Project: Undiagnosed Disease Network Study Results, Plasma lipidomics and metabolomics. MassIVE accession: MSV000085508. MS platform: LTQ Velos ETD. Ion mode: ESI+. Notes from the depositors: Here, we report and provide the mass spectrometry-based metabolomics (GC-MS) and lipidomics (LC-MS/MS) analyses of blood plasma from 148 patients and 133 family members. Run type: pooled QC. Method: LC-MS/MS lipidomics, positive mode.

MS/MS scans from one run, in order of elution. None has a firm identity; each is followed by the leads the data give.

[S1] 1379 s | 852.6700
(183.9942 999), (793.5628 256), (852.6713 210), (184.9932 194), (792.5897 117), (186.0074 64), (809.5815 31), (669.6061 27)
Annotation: A weak lead: PC O-42:5, C50H92NO7P, [M+H]+. What was isolated is the M+2 isotope of that ion. Estimated probability 0.55.

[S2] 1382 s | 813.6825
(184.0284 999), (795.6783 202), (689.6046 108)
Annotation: Ion formula probably C47H94N2O6P+. A better scan would help confirm this. Estimated probability 0.69.

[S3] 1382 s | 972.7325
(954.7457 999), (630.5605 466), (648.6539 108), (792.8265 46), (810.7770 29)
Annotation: Ion formula C54H102NO13+; adduct and structure open. A better scan would help confirm this. Much of the strong signal is not assigned to this ion.
